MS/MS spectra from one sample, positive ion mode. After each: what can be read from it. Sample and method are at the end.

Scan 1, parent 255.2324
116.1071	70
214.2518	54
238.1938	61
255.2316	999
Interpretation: Best ion formula, uncertain: C16H31O2+. A better scan would help confirm this. tR 7.0 min.

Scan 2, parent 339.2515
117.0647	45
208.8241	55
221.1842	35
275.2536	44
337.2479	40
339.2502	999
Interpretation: Best ion formula, uncertain: C18H36NaO4+. A better scan would help confirm this. tR 7.0 min.

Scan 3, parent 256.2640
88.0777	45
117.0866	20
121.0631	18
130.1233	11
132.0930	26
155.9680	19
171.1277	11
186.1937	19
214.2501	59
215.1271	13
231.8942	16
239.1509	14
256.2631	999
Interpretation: The ion is C16H34NO+. A better scan would help confirm this. tR 7.0 min.

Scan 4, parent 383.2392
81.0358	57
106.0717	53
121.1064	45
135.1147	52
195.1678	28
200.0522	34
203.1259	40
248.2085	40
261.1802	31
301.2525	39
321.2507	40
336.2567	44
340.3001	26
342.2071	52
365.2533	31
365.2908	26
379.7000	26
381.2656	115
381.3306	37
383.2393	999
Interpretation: Best ion formula, uncertain: C19H36NaO6+. Another ion of the same compound would help confirm this. tR 7.0 min.

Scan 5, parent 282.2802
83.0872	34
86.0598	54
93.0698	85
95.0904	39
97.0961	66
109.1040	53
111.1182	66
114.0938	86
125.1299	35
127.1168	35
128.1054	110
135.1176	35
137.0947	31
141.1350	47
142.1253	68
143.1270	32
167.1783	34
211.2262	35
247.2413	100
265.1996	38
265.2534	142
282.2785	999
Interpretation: Likely the lipid FA 18:1 amide (C18H35NO, [M+H]+). tR 7.2 min.

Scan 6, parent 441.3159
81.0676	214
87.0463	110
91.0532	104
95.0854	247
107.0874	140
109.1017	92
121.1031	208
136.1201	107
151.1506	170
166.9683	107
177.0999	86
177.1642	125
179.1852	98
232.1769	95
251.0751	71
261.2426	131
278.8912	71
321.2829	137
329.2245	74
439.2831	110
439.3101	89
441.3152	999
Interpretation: By mass alone: 109.1017 C8H13+, 95.0854 C7H11+, 91.0532 C7H7+. No formula scored well. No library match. tR 7.3 min.

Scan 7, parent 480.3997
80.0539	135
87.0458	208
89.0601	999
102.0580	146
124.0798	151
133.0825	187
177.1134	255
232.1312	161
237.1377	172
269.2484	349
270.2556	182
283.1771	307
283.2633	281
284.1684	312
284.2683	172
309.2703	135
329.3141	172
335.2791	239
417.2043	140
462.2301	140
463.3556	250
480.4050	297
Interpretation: By mass alone: 89.0601 C4H9O2+. No formula scored well. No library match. tR 7.3 min.

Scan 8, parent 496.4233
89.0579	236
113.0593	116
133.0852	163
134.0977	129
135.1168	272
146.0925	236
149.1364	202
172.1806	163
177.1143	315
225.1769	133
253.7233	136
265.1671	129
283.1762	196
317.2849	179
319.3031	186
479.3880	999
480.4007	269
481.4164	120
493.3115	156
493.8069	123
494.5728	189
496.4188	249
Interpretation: Best ion formula, uncertain: C26H58NO7+. A better scan would help confirm this. tR 7.3 min.

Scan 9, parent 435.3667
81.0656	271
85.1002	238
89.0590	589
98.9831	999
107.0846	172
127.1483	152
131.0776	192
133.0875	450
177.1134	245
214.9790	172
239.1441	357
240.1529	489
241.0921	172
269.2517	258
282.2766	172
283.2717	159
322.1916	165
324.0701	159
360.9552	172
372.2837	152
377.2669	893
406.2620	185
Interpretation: The ion is C24H51O6+. A better scan would help confirm this. tR 7.3 min.

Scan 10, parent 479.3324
87.0467	114
97.0649	68	C6H9O+
98.9880	70
99.0417	60	C3H8NaO2+
111.1163	52	C8H15+
133.0853	293
177.1129	56
183.1080	62
184.0989	58
208.1032	54
209.1496	66	C11H22NaO2+
216.7587	72
233.2225	58
257.2244	54
283.2625	407	C18H35O2+
284.2673	86
297.2197	58
301.1576	64
362.2135	62
382.3082	90
463.3820	78
479.3365	999	C26H48NaO6+ precursor
Interpretation: Best ion formula, uncertain: C26H48NaO6+. Another ion of the same compound would help confirm this. Confidence 0.70. tR 7.3 min.

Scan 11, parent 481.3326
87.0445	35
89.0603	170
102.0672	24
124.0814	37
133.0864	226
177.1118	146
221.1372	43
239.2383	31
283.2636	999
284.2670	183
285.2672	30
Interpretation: By mass alone: 89.0603 C4H9O2+. No formula scored well. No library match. tR 7.3 min.

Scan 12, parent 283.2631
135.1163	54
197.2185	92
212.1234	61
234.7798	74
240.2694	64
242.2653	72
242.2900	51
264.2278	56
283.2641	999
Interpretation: Best ion formula, uncertain: C18H35O2+. tR 7.3 min.

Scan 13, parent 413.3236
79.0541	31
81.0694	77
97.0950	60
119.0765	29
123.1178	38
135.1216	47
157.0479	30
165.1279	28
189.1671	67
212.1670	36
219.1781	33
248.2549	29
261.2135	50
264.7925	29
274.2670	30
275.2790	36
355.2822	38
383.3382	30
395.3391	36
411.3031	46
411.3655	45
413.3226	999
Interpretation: Best ion formula, uncertain: C24H45O5+. A better scan would help confirm this. tR 7.3 min.

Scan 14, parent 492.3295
83.0848	22
85.1031	53
89.0591	100
95.0858	37
133.0854	89
166.0951	36
177.1060	25
219.1217	21
239.2380	31
255.2324	134	C16H31O2+
256.2314	29
283.2635	999	C18H35O2+
284.2695	182
373.7199	20
374.2353	24
489.3144	40
Interpretation: Best ion formula, uncertain: C28H46NO6+. A better scan would help confirm this. Confidence 0.81. tR 7.4 min.

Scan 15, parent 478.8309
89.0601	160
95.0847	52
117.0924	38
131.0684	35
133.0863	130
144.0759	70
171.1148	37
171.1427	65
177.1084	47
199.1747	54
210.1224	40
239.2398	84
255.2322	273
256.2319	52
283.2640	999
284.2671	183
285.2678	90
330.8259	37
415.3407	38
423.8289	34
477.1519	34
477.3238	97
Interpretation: By mass alone: 144.0759 C5H10N3O2+, 95.0847 C7H11+, 89.0601 C4H9O2+. No formula scored well. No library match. tR 7.4 min.

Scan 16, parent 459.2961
80.0538	41
83.0860	35
89.0603	286
95.0495	27
133.0841	125
175.0960	39
177.1142	96
178.1162	29
199.1756	26
210.1281	36
221.1397	61
239.2360	41	C16H31O+
240.2390	25
283.2169	39	C19H27N2+
283.2632	958	C18H35O2+
284.2660	112
311.3242	25
323.2586	25
371.2277	35
456.7919	50
457.3515	25
459.2941	999	C28H40N2NaO2+ precursor
Interpretation: Best ion formula, uncertain: C28H40N2NaO2+. Another ion of the same compound would help confirm this. Confidence 0.68. tR 7.4 min.

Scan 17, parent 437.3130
83.0851	32
85.1018	29
87.0444	108	C4H7O2+
88.0430	29
89.0584	159
96.0669	31
98.9819	47
119.1019	36
123.1206	45
127.1474	41	C9H19+
133.0854	476
137.1363	34
177.1135	136
178.1204	47
221.1448	48
239.2382	141
265.1424	30
283.0158	36
283.2641	999	C18H35O2+
284.2690	241
377.2682	61
434.7785	30
Interpretation: Best ion formula, uncertain: C28H41N2O2+. A better scan would help confirm this. Confidence 0.81. tR 7.4 min.

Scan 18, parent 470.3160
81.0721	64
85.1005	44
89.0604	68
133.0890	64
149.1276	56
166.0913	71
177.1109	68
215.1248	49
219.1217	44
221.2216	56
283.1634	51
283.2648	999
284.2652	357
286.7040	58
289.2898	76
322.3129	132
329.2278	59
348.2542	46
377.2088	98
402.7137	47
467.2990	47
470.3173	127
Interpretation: By mass alone: 149.1276 C6H17N2O2+, 89.0604 C4H9O2+. No formula scored well. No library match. tR 7.4 min.

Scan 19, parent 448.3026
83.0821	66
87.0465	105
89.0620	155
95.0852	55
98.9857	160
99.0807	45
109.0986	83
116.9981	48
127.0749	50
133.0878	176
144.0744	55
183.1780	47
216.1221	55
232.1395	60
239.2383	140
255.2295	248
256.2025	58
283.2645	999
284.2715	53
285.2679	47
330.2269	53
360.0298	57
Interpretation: The ion is C26H42NO5+. A better scan would help confirm this. tR 7.4 min.

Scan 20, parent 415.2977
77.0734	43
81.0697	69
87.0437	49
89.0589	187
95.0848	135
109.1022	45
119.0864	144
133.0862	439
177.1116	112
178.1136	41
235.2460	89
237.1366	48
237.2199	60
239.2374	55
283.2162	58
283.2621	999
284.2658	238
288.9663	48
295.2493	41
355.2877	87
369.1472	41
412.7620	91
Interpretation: By mass alone: 95.0848 C7H11+, 89.0589 C4H9O2+, 81.0697 C6H9+. No formula scored well. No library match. tR 7.4 min.

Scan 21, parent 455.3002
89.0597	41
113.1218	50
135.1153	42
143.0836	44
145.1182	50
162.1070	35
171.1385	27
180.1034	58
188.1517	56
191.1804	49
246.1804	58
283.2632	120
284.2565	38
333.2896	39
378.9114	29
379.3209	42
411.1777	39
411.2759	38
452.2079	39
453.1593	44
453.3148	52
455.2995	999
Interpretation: By mass alone: 171.1385 C10H19O2+, 89.0597 C4H9O2+. No formula scored well. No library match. tR 7.4 min.

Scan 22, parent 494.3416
80.0549	74
89.0596	361
116.0825	84
123.1160	65	C9H15+
133.0866	631
155.0783	76
155.0964	115
177.1133	320
207.1237	61
221.1473	95
227.2008	74	C14H27O2+
255.2359	608
256.2391	154
265.2491	115	C16H34NaO+
266.2528	63
273.2580	67	C20H33+
283.2626	117	C18H35O2+
309.2788	999	C20H37O2+
310.2863	149
353.2163	65
443.2807	67
473.2780	63
Interpretation: Best ion formula, uncertain: C26H49NNaO6+. A better scan would help confirm this. Confidence 0.77. tR 7.5 min.

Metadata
Source: Homo sapiens
Acquired on: maXis impact HD
Study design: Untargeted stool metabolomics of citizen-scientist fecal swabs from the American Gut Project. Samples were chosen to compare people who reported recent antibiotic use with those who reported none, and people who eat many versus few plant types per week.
Material: stool (fecal swab)
Extract: 90% ethanol-water
Method: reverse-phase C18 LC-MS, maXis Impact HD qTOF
Dataset: American Gut Phase 1 - Metabolomics
